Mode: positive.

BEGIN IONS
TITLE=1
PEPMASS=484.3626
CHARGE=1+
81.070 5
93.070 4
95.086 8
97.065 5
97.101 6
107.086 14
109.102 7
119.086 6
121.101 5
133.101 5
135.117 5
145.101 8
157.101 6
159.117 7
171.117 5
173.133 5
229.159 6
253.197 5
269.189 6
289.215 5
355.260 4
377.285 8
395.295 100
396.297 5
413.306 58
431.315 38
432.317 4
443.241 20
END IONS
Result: [M+NH4]+ of C27H46O6; probably CC(CCCC(C)C1CCC2C3C(O)CC4CC(O)C(O)CC4(C)C3CC(O)C12C)C(=O)O or a near isomer. Likely class: Steroids and steroid derivatives. Confidence 0.78. Elutes at 305 s.
Fragment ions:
- 431.315 C27H43O4+ (2 H2O + NH3 lost)
- 413.306 C27H41O3+ (H9NO3 lost)
- 395.295 C27H39O2+ (H11NO4 lost)
- 229.159 C16H21O+
- 173.133 C13H17+
- 171.117 C13H15+
- 159.117 C12H15+
- 157.101 C12H13+
- 145.101 C11H13+
- 135.117 C10H15+
- 133.101 C10H13+
- 121.101 C9H13+
- 119.086 C9H11+
- 109.102 C8H13+
- 107.086 C8H11+
- 97.101 C7H13+
- 97.065 C6H9O+
- 95.086 C7H11+
- 93.070 C7H9+
- 81.070 C6H9+
Possible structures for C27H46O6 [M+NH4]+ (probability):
- CC(CCCC(C)C1CCC2C3C(O)CC4CC(O)C(O)CC4(C)C3CC(O)C12C)C(=O)O 0.24
- CC(CCCC(C)C1CCC2C3C(O)C(O)C4CC(O)CCC4(C)C3CC(O)C12C)C(=O)O 0.08
- not listed 0.68

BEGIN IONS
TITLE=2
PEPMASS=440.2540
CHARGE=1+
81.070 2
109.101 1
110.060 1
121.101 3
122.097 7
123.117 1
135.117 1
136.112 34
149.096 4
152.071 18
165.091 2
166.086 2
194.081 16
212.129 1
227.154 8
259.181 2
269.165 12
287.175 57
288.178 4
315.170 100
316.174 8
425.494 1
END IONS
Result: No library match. Formula candidates: C25H34N3O4+ (score 0.72, explains 90%). Top candidate: [M+H]+ of C25H33N3O4. Under C25H34N3O4+: fragments: 315.170 C18H23N2O3+, 287.175 C17H23N2O2+, 269.165 C17H21N2O+, 227.154 C15H19N2+, 194.081 C10H12NO3+, 152.071 C8H10NO2+, 136.112 C9H14N+, 122.097 C8H12N+. Elutes at 304 s.

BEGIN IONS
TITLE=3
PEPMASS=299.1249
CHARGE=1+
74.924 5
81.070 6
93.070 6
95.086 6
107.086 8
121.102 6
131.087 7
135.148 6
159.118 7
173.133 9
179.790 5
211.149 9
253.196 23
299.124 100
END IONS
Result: Ion formula C16H20NaO4+; adduct and structure open. This ion alone may not settle the call. Elutes at 304 s.

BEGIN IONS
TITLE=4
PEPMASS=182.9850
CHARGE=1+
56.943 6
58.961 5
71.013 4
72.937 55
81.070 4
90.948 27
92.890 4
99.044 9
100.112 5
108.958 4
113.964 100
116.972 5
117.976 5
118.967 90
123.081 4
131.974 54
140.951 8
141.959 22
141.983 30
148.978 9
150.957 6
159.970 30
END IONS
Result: Likely inorganic or metal-containing ion. Confidence 0.80. Elutes at 294 s.

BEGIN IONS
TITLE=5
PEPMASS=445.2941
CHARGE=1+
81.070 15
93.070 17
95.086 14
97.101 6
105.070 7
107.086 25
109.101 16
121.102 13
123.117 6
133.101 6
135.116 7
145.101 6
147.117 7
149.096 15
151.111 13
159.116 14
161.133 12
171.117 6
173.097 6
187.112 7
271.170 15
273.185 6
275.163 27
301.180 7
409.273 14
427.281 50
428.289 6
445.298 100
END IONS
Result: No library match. No confident formula. Precursor loses 2 H2O to 409.273. Fragments with one fitting formula: 171.117 C13H15+, 161.133 C12H17+, 159.116 C12H15+, 149.096 C10H13O+, 147.117 C11H15+, 145.101 C11H13+, 135.116 C10H15+, 133.101 C10H13+, 123.117 C9H15+, 121.102 C9H13+, 109.101 C8H13+, 107.086 C8H11+, 105.070 C8H9+, 97.101 C7H13+, 95.086 C7H11+, 93.070 C7H9+, 81.070 C6H9+. Elutes at 305 s.

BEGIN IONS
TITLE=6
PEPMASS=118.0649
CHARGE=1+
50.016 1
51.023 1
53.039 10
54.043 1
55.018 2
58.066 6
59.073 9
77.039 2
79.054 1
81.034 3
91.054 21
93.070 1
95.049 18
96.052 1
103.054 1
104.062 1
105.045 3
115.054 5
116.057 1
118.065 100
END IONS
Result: Tentative composition C8H8N+. Elutes at 307 s.

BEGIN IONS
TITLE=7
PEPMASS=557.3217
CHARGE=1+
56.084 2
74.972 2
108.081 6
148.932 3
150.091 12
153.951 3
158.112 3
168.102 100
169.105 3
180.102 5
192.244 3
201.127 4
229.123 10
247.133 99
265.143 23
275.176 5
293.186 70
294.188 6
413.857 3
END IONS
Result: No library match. Formula candidates: C31H45N2O7+ (score 0.45, explains 76%); C26H50N2NaO7S+ (score 0.11, explains 85%). Fragments with one fitting formula: 150.091 C9H12NO+, 108.081 C7H10N+. Elutes at 288 s.

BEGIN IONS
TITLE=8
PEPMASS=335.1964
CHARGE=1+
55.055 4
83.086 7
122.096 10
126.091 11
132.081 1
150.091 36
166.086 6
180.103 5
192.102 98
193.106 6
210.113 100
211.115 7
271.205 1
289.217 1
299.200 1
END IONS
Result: Tentative composition C18H27N2O4+. Confidence 0.50. Elutes at 288 s.
Fragment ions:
- 210.113 C11H16NO3+ (C7H11NO lost)
- 192.102 C11H14NO2+ (C7H13NO2 lost)
- 180.103 C10H14NO2+ (C8H13NO2 lost)
- 166.086 C9H12NO2+ (C9H15NO2 lost)
- 150.091 C9H12NO+ (C9H15NO3 lost)
- 126.091 C7H12NO+
- 122.096 C8H12N+
- 83.086 C6H11+

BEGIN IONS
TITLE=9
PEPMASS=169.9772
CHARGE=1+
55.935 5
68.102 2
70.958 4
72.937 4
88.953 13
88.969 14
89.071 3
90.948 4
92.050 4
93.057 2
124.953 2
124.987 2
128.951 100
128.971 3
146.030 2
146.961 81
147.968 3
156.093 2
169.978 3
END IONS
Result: Likely inorganic or metal-containing ion. Confidence 0.80. Elutes at 296 s.

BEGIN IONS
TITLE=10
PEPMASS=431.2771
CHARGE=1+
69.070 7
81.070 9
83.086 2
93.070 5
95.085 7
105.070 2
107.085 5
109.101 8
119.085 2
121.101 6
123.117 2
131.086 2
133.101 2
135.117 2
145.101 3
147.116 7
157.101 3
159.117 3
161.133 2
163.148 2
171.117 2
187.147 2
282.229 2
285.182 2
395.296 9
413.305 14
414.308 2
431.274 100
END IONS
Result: Tentative composition C24H40NaO5+. Confidence 0.76. Elutes at 296 s.
Fragment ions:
- 431.274 C24H40NaO5+ (precursor)
- 285.182 C17H26NaO2+ (C7H14O3 lost)
- 187.147 C14H19+
- 171.117 C13H15+
- 163.148 C12H19+
- 161.133 C12H17+
- 159.117 C12H15+
- 157.101 C12H13+
- 147.116 C11H15+
- 145.101 C11H13+
- 135.117 C10H15+
- 133.101 C10H13+
- 131.086 C10H11+
- 123.117 C9H15+
- 121.101 C9H13+
- 119.085 C9H11+
- 109.101 C8H13+
- 107.085 C8H11+
- 105.070 C8H9+
- 95.085 C7H11+
- 93.070 C7H9+
- 83.086 C6H11+
- 81.070 C6H9+
- 69.070 C5H9+
Possible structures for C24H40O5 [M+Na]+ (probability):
- cholic acid, CC(CCC(=O)O)C1CCC2C3C(O)CC4CC(O)CCC4(C)C3CC(O)C12C 0.11
- 3alpha,11beta,12beta-Trihydroxy-5beta-cholan-24-oic Acid, CC(CCC(=O)O)C1CCC2C3CCC4CC(O)CCC4(C)C3C(O)C(O)C12C 0.06
- 1,3,12-Trihydroxycholan-24-oic acid, CC(CCC(=O)O)C1CCC2C3CCC4CC(O)CC(O)C4(C)C3CC(O)C12C 0.04
- CC(CCC(=O)O)C1(O)CCC2C3C(O)CC4CC(O)CCC4(C)C3CCC21C 0.03
- not listed 0.76

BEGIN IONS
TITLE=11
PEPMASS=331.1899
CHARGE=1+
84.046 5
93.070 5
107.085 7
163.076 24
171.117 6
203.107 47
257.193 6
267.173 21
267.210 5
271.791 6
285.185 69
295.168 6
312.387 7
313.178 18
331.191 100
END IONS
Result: Tentatively 15-Hydroxy-7-oxodehydroabietic acid, CC(C)(O)c1ccc2c(c1)C(=O)CC1C(C)(C(=O)O)CCCC21C or a related isomer (C20H26O4, [M+H]+). Likely class: Prenol lipids. Confidence 0.54. Elutes at 291 s.
Fragment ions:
- 331.191 C20H27O4+ (precursor)
- 295.168 C20H23O2+ (2 H2O lost)
- 285.185 C19H25O2+ (CH2O2 lost)
- 267.173 C19H23O+ (CH2O2 + H2O lost)
- 203.107 C13H15O2+ (C7H12O2 lost)
- 171.117 C13H15+ (C7H12O4 lost)
- 163.076 C10H11O2+ (C10H16O2 lost)
- 107.085 C8H11+
- 93.070 C7H9+
Possible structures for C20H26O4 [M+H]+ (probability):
- 15-Hydroxy-7-oxodehydroabietic acid, CC(C)(O)c1ccc2c(c1)C(=O)CC1C(C)(C(=O)O)CCCC21C 0.22
- CC1C2=CC(=O)OC2=CC2C1CCC1C(C)(C(=O)O)CCCC21C 0.04
- CC(C)C1=CC(=O)C2=C(CCC3C(C)(C(=O)O)CCCC23C)C1=O 0.04
- not listed 0.70

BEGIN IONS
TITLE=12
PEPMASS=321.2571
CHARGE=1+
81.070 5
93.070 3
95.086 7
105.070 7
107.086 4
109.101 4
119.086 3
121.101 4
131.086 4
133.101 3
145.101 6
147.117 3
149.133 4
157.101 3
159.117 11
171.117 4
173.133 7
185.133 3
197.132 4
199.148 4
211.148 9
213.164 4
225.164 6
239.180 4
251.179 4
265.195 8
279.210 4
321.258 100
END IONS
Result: Tentative composition C24H33+. This scan alone may not settle the call. Confidence 0.85. Elutes at 306 s.
Fragment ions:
- 321.258 C24H33+ (precursor)
- 279.210 C21H27+ (C3H6 lost)
- 265.195 C20H25+ (C4H8 lost)
- 251.179 C19H23+ (C5H10 lost)
- 239.180 C18H23+ (C6H10 lost)
- 225.164 C17H21+ (C7H12 lost)
- 213.164 C16H21+ (C8H12 lost)
- 211.148 C16H19+ (C8H14 lost)
- 199.148 C15H19+ (C9H14 lost)
- 197.132 C15H17+ (C9H16 lost)
- 185.133 C14H17+ (C10H16 lost)
- 173.133 C13H17+ (C11H16 lost)
- 171.117 C13H15+ (C11H18 lost)
- 159.117 C12H15+ (C12H18 lost)
- 157.101 C12H13+ (C12H20 lost)
- 149.133 C11H17+ (C13H16 lost)
- 147.117 C11H15+ (C13H18 lost)
- 145.101 C11H13+ (C13H20 lost)
- 133.101 C10H13+ (C14H20 lost)
- 131.086 C10H11+ (C14H22 lost)
- 121.101 C9H13+
- 119.086 C9H11+
- 109.101 C8H13+
- 107.086 C8H11+
- 105.070 C8H9+
- 95.086 C7H11+
- 93.070 C7H9+
- 81.070 C6H9+
Possible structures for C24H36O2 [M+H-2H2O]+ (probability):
- CC12CCC(O)CC1=CC(O)C1C2CCC2(C)C(C3=CCCC3)CCC12 0.26
- CC#CC(C)(O)C1CCC2C3CC=C4CC(O)CCC4(C)C3CCC21C 0.05
- CC12CCC(C3=CCCC3)CC1=CC(O)C1C2CCC2(C)C(O)CCC12 0.05
- C=CCC1(O)CC2C3CC=C4CC(O)CCC4(C)C3CCC2(C)C1=CC 0.03
- not listed 0.61

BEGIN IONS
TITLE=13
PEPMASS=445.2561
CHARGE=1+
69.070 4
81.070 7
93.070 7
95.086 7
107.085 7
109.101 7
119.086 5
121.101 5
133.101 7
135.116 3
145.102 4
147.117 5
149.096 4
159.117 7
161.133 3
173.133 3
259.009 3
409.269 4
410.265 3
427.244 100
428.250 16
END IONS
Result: C24H38NaO6+; most likely C24H38O6 as [M+Na]+. No structure assigned. Confidence 0.89. Elutes at 289 s.
Fragment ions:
- 427.244 C24H36NaO5+ (H2O lost)
- 159.117 C12H15+
- 149.096 C10H13O+
- 147.117 C11H15+
- 145.102 C11H13+
- 133.101 C10H13+
- 121.101 C9H13+
- 119.086 C9H11+
- 109.101 C8H13+
- 107.085 C8H11+
- 95.086 C7H11+
- 93.070 C7H9+
- 81.070 C6H9+
- 69.070 C5H9+

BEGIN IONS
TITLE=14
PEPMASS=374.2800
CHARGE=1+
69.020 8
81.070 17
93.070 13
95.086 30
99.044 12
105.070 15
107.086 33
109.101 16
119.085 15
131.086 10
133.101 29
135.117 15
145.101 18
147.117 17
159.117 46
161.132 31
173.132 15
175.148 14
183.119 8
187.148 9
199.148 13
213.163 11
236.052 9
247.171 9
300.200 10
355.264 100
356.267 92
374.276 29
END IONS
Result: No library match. No confident formula. Fragments with one fitting formula: 173.132 C13H17+, 161.132 C12H17+, 159.117 C12H15+, 147.117 C11H15+, 145.101 C11H13+, 135.117 C10H15+, 133.101 C10H13+, 131.086 C10H11+, 119.085 C9H11+, 109.101 C8H13+, 107.086 C8H11+, 105.070 C8H9+, 99.044 C5H7O2+, 95.086 C7H11+, 93.070 C7H9+, 81.070 C6H9+. Elutes at 293 s.

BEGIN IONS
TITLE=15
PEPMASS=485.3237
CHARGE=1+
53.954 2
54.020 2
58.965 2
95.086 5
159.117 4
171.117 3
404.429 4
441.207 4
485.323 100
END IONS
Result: Tentative composition C28H46NaO5+. This scan alone may not settle the call. Elutes at 297 s.

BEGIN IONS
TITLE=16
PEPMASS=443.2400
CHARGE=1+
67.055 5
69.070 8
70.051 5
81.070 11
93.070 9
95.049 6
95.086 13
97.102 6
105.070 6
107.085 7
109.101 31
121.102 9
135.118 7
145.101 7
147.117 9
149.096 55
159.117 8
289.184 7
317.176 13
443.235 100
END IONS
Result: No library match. No confident formula. Fragments with one fitting formula: 159.117 C12H15+, 149.096 C10H13O+, 147.117 C11H15+, 145.101 C11H13+, 135.118 C10H15+, 121.102 C9H13+, 109.101 C8H13+, 107.085 C8H11+, 105.070 C8H9+, 97.102 C7H13+, 95.086 C7H11+, 95.049 C6H7O+, 93.070 C7H9+, 81.070 C6H9+, 69.070 C5H9+, 67.055 C5H7+. Elutes at 304 s.

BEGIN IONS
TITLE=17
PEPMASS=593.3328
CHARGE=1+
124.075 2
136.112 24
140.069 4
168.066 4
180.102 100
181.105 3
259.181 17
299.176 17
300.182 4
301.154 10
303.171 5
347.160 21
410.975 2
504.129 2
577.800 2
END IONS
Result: Tentatively Urobilinogen, CCC1=C(C)C(Cc2[nH]c(Cc3[nH]c(CC4NC(=O)C(C)=C4CC)c(C)c3CCC(=O)O)c(CCC(=O)O)c2C)NC1=O (C33H44N4O6, [M+H]+). Likely class: Tetrapyrroles and derivatives. Confidence 0.61. Elutes at 301 s.
Fragment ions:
- 347.160 C18H23N2O5+
- 303.171 C17H23N2O3+
- 301.154 C17H21N2O3+
- 299.176 C18H23N2O2+
- 259.181 C16H23N2O+
- 180.102 C10H14NO2+
- 136.112 C9H14N+
Possible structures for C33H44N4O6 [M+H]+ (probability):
- Urobilinogen, CCC1=C(C)C(Cc2[nH]c(Cc3[nH]c(CC4NC(=O)C(C)=C4CC)c(C)c3CCC(=O)O)c(CCC(=O)O)c2C)NC1=O 0.61
- CCC1=C(C)C(Cc2[nH]c(Cc3[nH]c(CC4NC(=O)C(CC)=C4C)c(C)c3CCC(=O)O)c(CCC(=O)O)c2C)NC1=O 0.08
- not listed 0.31

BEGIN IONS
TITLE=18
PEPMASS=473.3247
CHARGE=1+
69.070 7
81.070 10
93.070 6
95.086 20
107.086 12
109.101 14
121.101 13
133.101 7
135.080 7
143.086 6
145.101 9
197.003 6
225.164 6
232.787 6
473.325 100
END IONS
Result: Tentative composition C29H45O5+. This scan alone may not settle the call. Confidence 0.87. Elutes at 290 s.
Fragment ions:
- 473.325 C29H45O5+ (precursor)
- 225.164 C17H21+
- 145.101 C11H13+
- 143.086 C11H11+
- 135.080 C9H11O+
- 133.101 C10H13+
- 121.101 C9H13+
- 109.101 C8H13+
- 107.086 C8H11+
- 95.086 C7H11+
- 93.070 C7H9+
- 81.070 C6H9+
- 69.070 C5H9+

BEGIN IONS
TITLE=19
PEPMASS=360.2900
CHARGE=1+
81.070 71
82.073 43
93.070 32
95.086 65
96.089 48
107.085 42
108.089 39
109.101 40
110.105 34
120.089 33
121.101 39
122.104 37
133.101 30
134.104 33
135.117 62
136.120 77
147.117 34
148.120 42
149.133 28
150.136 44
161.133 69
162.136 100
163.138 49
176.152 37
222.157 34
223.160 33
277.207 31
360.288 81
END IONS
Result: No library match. No confident formula. Fragments with one fitting formula: 161.133 C12H17+, 149.133 C11H17+, 147.117 C11H15+, 135.117 C10H15+, 133.101 C10H13+, 121.101 C9H13+, 109.101 C8H13+, 107.085 C8H11+, 95.086 C7H11+, 93.070 C7H9+, 81.070 C6H9+. Elutes at 307 s.

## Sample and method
Organism or sample type: Rattus norvegicus
MS platform: Q Exactive
Preparation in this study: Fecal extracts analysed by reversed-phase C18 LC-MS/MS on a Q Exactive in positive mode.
Setting: chronic disruption of rhythms
Treatment: control diet
Material: feces
Dataset: ONR Primary - Rat - fecal
